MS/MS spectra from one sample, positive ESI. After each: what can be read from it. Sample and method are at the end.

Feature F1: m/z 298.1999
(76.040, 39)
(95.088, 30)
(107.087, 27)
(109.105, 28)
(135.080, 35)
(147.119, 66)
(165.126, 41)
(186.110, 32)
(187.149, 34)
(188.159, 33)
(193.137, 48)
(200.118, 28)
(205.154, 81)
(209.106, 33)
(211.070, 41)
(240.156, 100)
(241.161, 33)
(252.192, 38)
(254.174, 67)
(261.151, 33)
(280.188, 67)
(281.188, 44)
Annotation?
Mass differences fit H2O to 280.188. By mass alone: 76.040 C2H6NO2+. Formula: undetermined. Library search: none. Observed at 192 s.

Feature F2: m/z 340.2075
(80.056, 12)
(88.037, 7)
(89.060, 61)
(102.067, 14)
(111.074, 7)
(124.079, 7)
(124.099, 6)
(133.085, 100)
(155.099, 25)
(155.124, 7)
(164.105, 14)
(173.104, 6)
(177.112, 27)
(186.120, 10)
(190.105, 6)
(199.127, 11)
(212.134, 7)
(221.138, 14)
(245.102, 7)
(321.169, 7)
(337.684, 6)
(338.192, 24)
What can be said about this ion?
By mass alone: 89.060 C4H9O2+. Possible markers: 89.060 (polyethylene glycol unit). Formula: undetermined. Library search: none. Observed at 192 s.

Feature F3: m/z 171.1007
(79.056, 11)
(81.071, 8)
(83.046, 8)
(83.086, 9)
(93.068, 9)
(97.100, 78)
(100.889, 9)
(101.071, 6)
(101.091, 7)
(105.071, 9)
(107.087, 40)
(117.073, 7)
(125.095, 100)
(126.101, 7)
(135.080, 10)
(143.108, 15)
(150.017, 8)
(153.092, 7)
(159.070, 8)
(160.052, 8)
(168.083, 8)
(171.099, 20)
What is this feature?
The ion is C9H15O3+. This scan alone may not settle the call. Observed at 193 s.
Peak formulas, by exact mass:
  81.071 = C6H9+ (C3H6O3 lost)
  83.086 = C6H11+ (C3H4O3 lost)
  97.100 = C7H13+ (C2H2O3 lost)
  125.095 = C8H13O+ (CH2O2 lost)
  135.080 = C9H11O+ (2 H2O lost)
  171.099 = C9H15O3+ precursor

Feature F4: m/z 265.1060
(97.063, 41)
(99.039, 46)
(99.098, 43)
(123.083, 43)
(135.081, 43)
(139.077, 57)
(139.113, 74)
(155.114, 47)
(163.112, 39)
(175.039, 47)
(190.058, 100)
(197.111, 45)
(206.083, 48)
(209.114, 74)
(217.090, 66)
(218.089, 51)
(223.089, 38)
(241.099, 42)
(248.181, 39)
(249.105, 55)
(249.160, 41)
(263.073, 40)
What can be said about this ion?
Ion formula probably C14H17O5+. This scan alone may not settle the call. Much of the strong signal is not assigned to this ion. Observed at 193 s.

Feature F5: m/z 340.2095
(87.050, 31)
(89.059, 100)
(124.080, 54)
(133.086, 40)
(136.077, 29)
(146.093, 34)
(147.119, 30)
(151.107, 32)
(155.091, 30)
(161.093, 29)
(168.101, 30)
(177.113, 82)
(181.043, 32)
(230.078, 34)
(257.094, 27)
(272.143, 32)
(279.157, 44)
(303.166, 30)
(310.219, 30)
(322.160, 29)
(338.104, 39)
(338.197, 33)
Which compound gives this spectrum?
By mass alone: 151.107 C5H15N2O3+, 133.086 C6H13O3+, 89.059 C4H9O2+. Possible markers: 133.086 (polyethylene glycol unit), 89.059 (polyethylene glycol unit). Formula: undetermined. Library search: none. Observed at 193 s.

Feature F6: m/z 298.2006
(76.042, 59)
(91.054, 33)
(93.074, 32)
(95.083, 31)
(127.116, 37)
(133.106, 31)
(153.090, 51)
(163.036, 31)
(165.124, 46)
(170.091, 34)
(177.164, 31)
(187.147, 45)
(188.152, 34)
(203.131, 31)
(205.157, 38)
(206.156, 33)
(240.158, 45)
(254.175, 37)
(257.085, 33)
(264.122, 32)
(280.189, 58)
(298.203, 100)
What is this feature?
The ion is C16H28NO4+. Much of the strong signal is not assigned to this ion. Observed at 194 s.

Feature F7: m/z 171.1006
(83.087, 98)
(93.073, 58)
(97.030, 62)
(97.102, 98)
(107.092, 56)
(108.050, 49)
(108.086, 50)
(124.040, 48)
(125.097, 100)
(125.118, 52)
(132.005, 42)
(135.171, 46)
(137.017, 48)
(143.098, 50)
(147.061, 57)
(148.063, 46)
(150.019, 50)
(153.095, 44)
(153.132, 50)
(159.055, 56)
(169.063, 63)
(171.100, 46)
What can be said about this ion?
The ion is C9H15O3+. Much of the strong signal is not assigned to this ion. Observed at 196 s.

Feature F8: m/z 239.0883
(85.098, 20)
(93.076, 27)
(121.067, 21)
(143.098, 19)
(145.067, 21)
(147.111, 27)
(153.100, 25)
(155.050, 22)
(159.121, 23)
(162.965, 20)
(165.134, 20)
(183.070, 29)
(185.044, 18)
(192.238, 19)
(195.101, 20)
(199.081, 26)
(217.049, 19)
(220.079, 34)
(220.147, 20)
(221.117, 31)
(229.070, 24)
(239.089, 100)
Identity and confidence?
Ion formula probably C10H16NaO5+. This ion alone may not settle the call. Much of the strong signal is not assigned to this ion. Observed at 199 s.

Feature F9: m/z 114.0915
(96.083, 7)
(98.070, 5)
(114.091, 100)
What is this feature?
The ion is C6H12NO+. This scan alone may not settle the call. Observed at 199 s.

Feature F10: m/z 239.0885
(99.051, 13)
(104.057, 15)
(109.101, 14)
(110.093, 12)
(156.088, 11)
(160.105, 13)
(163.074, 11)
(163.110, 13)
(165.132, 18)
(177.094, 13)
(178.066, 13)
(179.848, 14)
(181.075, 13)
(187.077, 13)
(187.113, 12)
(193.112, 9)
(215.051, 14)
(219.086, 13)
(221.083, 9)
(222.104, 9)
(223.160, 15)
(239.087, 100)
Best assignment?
Ion formula probably C10H16NaO5+. This ion alone may not settle the call. Much of the strong signal is not assigned to this ion. Observed at 200 s.

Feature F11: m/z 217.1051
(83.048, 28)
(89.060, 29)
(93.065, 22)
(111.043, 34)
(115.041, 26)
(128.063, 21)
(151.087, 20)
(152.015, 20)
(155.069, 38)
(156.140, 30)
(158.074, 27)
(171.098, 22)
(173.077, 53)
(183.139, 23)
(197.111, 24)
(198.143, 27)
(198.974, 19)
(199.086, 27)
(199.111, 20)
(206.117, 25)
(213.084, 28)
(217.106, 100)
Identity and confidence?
Ion formula probably C9H14N4NaO+. This scan alone may not settle the call. Much of the strong signal is not assigned to this ion. Observed at 202 s.

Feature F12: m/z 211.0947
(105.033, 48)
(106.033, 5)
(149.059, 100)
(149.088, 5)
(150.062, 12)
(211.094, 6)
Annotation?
C11H15O4+; most likely C11H14O4 as [M+H]+. No structure assigned. This scan alone may not settle the call. Observed at 203 s.
Candidates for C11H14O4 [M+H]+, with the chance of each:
  2-(2-Hydroxyethoxy)ethyl benzoate, O=C(OCCOCCO)c1ccccc1 (32%)
  none of these (68%)
Peak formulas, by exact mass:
  105.033 = C7H5O+ (C4H10O3 lost)
  149.059 = C9H9O2+ (C2H6O2 lost)
  211.094 = C11H15O4+ precursor

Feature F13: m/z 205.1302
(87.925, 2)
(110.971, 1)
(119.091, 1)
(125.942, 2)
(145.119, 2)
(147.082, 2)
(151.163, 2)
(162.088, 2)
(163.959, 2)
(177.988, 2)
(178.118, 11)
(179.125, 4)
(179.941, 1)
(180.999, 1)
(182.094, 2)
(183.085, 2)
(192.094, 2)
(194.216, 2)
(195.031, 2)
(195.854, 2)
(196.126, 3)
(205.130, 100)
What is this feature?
The ion is C10H18N2NaO+. This ion alone may not settle the call. Observed at 204 s.

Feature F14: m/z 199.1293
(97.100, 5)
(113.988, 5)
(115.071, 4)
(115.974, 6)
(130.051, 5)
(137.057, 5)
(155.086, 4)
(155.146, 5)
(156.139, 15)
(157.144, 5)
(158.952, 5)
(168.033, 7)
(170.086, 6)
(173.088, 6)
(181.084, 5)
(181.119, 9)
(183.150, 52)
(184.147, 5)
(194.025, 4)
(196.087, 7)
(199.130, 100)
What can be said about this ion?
Mass differences fit H2O to 181.119. Formula: undetermined. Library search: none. Observed at 205 s.

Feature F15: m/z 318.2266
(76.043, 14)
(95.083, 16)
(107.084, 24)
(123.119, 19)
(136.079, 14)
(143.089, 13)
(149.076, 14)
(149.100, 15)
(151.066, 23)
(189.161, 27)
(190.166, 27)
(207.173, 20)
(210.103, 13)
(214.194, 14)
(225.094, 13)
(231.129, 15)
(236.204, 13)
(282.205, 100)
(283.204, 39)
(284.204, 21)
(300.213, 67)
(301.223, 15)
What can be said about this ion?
Ion formula probably C16H32NO5+. Much of the strong signal is not assigned to this ion. Observed at 207 s.

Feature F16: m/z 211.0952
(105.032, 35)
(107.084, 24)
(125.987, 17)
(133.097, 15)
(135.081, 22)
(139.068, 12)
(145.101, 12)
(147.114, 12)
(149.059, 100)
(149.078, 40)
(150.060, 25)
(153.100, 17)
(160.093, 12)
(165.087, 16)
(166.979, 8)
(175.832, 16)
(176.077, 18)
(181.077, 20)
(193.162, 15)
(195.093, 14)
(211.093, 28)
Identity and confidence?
Ion formula probably C11H15O4+. Much of the strong signal is not assigned to this ion. Observed at 207 s.

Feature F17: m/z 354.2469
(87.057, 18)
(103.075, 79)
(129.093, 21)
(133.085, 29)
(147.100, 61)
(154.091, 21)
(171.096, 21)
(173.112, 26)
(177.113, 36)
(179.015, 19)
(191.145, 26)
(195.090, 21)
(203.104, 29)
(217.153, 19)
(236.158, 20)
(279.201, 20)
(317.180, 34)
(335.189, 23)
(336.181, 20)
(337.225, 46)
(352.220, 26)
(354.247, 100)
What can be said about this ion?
Formula: undetermined. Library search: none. Observed at 212 s.

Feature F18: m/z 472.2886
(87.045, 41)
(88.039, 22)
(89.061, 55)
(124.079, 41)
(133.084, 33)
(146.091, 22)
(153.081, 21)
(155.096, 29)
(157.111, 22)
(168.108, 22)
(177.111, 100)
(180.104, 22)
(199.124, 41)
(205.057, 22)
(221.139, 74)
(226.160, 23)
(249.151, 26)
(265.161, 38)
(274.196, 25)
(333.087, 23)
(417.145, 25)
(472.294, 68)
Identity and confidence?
By mass alone: 146.091 C5H12N3O2+, 89.061 C4H9O2+, 88.039 C3H6NO2+, 87.045 C4H7O2+. Possible markers: 89.061 (polyethylene glycol unit). Formula: undetermined. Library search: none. Observed at 213 s.

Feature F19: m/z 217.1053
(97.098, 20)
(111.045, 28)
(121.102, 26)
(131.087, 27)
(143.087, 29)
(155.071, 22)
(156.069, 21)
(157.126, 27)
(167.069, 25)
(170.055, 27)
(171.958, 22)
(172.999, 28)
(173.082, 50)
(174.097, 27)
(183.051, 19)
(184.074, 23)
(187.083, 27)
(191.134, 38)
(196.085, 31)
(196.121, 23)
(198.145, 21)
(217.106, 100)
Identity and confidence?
Formula: undetermined. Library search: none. Observed at 213 s.

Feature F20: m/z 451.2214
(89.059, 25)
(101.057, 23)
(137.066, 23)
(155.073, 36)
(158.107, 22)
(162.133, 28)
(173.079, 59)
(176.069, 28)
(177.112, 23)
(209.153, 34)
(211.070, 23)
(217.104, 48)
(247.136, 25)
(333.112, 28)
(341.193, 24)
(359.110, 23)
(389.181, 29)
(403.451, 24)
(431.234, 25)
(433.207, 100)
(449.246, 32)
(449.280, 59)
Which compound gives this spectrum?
Ion formula probably C26H31N2O5+. Observed at 214 s.

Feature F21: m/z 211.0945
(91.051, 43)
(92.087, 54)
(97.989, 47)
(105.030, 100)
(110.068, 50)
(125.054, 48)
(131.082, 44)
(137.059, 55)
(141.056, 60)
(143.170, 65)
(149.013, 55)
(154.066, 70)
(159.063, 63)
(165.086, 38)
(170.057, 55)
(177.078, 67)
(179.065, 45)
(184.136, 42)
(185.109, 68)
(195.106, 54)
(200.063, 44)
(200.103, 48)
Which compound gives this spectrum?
Ion formula probably C11H15O4+. This scan alone may not settle the call. Much of the strong signal is not assigned to this ion. Observed at 215 s.

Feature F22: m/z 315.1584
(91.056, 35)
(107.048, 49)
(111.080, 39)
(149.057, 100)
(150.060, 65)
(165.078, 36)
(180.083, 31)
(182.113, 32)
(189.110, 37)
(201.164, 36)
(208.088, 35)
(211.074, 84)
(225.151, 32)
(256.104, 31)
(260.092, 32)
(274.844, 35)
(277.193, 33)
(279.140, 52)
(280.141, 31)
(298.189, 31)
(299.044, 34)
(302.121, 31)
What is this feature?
C19H23O4+; most likely C19H22O4 as [M+H]+. No structure assigned. Much of the strong signal is not assigned to this ion. Observed at 216 s.

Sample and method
Sample origin: Homo sapiens
MS platform: maXis
Sample metadata: clinical group: healthy; material: skin swab, thumb; extract: ethanol-water (1:1); method: C18 reverse phase, ESI positive, maXis Impact HD
Data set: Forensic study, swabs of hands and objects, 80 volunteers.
Tags: Forensic, Objects, Human habitat, Hands, Skin, Swab
